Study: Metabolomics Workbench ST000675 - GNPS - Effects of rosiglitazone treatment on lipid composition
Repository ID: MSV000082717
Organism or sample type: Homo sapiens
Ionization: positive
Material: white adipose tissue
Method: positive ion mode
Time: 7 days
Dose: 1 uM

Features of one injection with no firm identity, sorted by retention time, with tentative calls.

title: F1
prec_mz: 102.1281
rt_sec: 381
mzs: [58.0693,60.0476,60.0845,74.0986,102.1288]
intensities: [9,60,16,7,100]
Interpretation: Best ion formula, uncertain: C6H16N+.

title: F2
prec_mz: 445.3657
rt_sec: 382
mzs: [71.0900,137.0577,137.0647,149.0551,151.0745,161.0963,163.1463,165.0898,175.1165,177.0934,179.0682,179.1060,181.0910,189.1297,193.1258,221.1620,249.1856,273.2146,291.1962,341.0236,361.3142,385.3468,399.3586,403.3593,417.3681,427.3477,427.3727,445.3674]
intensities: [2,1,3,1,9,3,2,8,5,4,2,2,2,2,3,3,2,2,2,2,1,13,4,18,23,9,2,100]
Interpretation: Composition C29H49O3+; not identified further. This scan alone may not settle the call.

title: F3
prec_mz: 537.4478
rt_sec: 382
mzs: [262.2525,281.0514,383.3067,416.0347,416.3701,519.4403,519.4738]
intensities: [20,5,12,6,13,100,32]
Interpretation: Best ion formula, uncertain: C33H61O5+.
Fragment ions: 519.4403 = C33H59O4+

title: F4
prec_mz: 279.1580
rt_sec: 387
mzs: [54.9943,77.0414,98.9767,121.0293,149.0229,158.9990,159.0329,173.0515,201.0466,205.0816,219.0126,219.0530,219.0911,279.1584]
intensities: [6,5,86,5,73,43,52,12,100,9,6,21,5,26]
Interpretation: Likely calcium adduct ion: CaC10H27N2O4+. (p = 0.73)

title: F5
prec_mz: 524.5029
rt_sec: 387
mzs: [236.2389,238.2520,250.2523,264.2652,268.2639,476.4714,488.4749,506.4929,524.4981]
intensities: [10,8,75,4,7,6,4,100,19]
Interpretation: A weak lead: Cer 33:1;O2, C33H65NO3, [M+H]+. (p = 0.52).
Fragment ions: 506.4929 = C33H64NO2+; 268.2639 = C17H34NO+; 250.2523 = C17H32N+; 238.2520 = C16H32N+; 236.2389 = C16H30N+

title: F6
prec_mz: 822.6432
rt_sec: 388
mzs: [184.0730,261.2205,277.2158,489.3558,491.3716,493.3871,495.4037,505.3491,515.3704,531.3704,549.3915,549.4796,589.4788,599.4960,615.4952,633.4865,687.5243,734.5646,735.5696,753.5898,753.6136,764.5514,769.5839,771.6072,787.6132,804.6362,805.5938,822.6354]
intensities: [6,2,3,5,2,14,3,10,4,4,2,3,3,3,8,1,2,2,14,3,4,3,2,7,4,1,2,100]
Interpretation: Neutral losses: H2O to 804.6362, H2O + NH3 to 787.6132. No formula scored well. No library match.

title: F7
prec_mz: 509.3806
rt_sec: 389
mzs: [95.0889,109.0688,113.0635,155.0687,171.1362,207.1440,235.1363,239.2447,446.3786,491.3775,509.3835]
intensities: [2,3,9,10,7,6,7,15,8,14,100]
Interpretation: Composition C30H53O6+; not identified further. This scan alone may not settle the call.

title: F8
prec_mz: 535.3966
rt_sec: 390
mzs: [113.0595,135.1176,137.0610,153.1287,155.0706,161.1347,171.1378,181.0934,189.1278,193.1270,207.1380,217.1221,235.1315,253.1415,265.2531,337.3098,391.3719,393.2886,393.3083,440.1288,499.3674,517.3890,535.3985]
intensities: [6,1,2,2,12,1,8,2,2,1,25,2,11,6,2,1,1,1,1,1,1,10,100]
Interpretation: Ion C32H55O6+, likely [M+H]+ of C32H54O6; structure open. (p = 0.87).
Fragment ions: 535.3985 = C32H55O6+ (precursor); 517.3890 = C32H53O5+; 337.3098 = C22H41O2+; 265.2531 = C18H33O+; 217.1221 = C14H17O2+; 207.1380 = C13H19O2+; 189.1278 = C13H17O+; 171.1378 = C10H19O2+; 155.0706 = C8H11O3+; 153.1287 = C10H17O+; 137.0610 = C8H9O2+; 135.1176 = C10H15+; 113.0595 = C6H9O2+

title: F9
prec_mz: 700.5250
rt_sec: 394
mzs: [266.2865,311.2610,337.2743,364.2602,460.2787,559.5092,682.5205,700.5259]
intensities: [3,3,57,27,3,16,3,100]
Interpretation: A weak lead: PE O-34:3, C39H74NO7P, [M+H]+. (p = 0.58).
Fragment ions: 700.5259 = C39H75NO7P+ (precursor); 682.5205 = C39H73NO6P+; 559.5092 = C37H67O3+; 364.2602 = C18H39NO4P+; 337.2743 = C21H37O3+; 311.2610 = C19H35O3+; 266.2865 = C18H36N+

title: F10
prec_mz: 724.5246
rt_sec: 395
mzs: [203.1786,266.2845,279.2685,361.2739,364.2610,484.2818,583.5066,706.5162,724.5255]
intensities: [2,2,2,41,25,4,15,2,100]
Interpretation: A weak lead: PE O-36:5, C41H74NO7P, [M+H]+. (p = 0.59).
Fragment ions: 724.5255 = C41H75NO7P+ (precursor); 706.5162 = C41H73NO6P+; 583.5066 = C39H67O3+; 484.2818 = C25H43NO6P+; 364.2610 = C18H39NO4P+; 361.2739 = C23H37O3+; 279.2685 = C19H35O+; 266.2845 = C18H36N+; 203.1786 = C15H23+

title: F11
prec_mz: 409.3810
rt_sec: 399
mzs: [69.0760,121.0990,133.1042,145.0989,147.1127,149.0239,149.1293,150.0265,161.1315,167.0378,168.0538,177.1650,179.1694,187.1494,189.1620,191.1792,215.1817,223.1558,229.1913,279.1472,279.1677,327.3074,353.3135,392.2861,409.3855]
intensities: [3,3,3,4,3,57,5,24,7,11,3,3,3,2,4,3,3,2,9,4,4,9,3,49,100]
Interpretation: Best ion formula, uncertain: C30H49+. Another ion of the same compound would help confirm this.

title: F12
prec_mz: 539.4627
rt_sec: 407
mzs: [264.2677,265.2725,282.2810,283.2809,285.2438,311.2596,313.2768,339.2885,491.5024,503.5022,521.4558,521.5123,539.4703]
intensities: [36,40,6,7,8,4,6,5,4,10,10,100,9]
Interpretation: Best ion formula, uncertain: C33H63O5+. Much of the strong signal is not assigned to this ion.

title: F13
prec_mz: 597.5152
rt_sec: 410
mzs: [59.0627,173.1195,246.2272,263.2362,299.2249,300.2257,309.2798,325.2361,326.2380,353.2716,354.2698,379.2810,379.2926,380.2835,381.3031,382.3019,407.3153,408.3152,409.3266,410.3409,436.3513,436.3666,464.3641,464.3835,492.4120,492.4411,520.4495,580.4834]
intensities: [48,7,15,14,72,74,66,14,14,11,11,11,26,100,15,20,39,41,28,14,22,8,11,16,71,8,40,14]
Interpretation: Best ion formula, uncertain: C35H69N2O5+. Another ion of the same compound would help confirm this.

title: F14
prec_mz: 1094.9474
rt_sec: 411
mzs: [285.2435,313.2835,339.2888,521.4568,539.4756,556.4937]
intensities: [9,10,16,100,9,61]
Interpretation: Composition C66H128NO10+; not identified further. Another ion of the same compound would help confirm this. Much of the strong signal is not assigned to this ion.

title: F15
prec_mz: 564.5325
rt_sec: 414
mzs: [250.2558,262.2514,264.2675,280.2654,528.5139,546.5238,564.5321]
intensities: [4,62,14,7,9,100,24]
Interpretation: A weak lead: Cer 36:2;O2, C36H69NO3, [M+H]+. (p = 0.58).
Fragment ions: 564.5321 = C36H70NO3+ (precursor); 546.5238 = C36H68NO2+; 528.5139 = C36H66NO+; 280.2654 = C18H34NO+; 264.2675 = C18H34N+; 250.2558 = C17H32N+
